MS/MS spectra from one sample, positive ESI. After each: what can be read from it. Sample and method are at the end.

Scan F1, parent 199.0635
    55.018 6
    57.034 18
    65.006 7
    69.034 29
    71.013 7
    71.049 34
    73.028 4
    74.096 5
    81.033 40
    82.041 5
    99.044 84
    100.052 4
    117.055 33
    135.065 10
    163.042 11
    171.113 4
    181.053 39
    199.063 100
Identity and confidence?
Assigned ions: 181.053 C6H13O4S+, 99.044 C5H7O2+, 81.033 C5H5O+, 71.049 C4H7O+. Ion formula probably C6H15O5S+. (p = 0.67). It comes off at 2.0 min.
Possible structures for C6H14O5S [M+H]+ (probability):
  5-methylsulfanyloxypentane-1,2,3,4-tetrol, CSOCC(O)C(O)C(O)CO: 19%
  CS(=O)CC(O)C(O)C(O)CO (in silico): 11%
  something else: 70%

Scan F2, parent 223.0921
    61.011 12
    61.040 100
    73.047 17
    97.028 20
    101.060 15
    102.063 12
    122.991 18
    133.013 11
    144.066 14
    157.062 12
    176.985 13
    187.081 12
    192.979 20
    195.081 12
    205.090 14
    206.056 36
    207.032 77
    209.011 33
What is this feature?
Ion formula probably C7H15N2O6+. Another ion of the same compound would help confirm this. It comes off at 2.0 min.

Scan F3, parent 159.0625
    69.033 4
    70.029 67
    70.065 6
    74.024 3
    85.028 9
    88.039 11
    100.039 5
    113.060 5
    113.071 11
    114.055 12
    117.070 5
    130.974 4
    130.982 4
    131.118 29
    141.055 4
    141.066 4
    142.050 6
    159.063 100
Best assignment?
Ion formula probably C5H12NaO4+. This spectrum alone may not be enough to confirm it. Some main peaks are unassigned, so the spectrum may be mixed. It comes off at 2.0 min.

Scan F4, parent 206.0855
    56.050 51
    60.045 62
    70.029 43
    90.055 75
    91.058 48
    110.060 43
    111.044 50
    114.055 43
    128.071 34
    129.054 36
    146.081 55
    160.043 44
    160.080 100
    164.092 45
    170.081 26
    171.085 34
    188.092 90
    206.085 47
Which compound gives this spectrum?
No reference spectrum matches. No formula scored well. Losses from the precursor: CH2O2 to 160.080, C2H6O to 160.043. By mass alone: 146.081 C6H12NO3+, 90.055 C3H8NO2+, 70.029 C3H4NO+, 60.045 C2H6NO+, 56.050 C3H6N+. It comes off at 2.1 min.

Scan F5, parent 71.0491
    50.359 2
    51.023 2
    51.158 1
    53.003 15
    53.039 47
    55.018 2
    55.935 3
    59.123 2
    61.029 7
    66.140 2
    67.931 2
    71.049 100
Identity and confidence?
Main product ions: 55.018 C3H3O+, 53.039 C4H5+. Ion formula probably C4H7O+. (p = 0.87). It comes off at 2.1 min.
Possible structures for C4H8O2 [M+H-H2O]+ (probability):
  Ethyl acetate, CCOC(C)=O: 18%
  butyrate, CCCC(=O)O: 5%
  4-Hydroxy-2-butanone, CC(=O)CCO: 4%
  isobutanoate, CC(C)C(=O)O: 3%
  something else: 70%

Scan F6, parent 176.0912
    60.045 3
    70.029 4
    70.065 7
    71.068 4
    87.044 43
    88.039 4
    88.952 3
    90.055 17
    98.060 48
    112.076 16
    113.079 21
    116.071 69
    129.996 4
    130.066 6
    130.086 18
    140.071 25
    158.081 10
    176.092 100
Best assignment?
Main product ions: 116.071 C5H10NO2+, 98.060 C5H8NO+, 87.044 C4H7O2+. Tentatively Spermidic acid, O=C(O)CCCNCCC(=O)O (C7H13NO4, [M+H]+). Class: Carboxylic acids and derivatives. (p = 0.68). It comes off at 2.1 min.
Possible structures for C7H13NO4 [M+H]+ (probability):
  Spermidic acid, O=C(O)CCCNCCC(=O)O: 68%
  something else: 32%

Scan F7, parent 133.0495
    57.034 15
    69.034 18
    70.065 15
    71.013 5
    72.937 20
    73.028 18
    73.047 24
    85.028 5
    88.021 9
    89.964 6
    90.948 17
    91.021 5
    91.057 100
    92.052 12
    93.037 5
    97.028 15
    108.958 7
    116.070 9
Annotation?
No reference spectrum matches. No formula scored well. Losses from the precursor: 2 H2O to 97.028, C2H4O2 to 73.028, CH2O2 + H2O to 69.034. By mass alone: 73.028 C3H5O2+, 70.065 C4H8N+, 69.034 C4H5O+, 57.034 C3H5O+. It comes off at 2.1 min.

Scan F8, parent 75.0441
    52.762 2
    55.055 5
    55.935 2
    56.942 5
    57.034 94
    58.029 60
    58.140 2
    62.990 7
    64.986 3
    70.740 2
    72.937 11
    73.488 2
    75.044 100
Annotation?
C3H7O2+; most likely C3H6O2 as [M+H]+. No structure assigned. (p = 0.94). It comes off at 2.1 min.
Possible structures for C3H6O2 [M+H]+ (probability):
  Hydroxyacetone, CC(=O)CO: 30%
  Reuterin, O=CCCO: 14%
  propionate, CCC(=O)O: 10%
  oxido(propylidene)oxidanium, CCC=[O+][O-]: 5%
  oxetan-2-ol, OC1CCO1: 4%
  something else: 37%

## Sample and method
Organism: Homo sapiens
Method: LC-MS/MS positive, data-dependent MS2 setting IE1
Treatment: nonsmokers
Material: urine
Title: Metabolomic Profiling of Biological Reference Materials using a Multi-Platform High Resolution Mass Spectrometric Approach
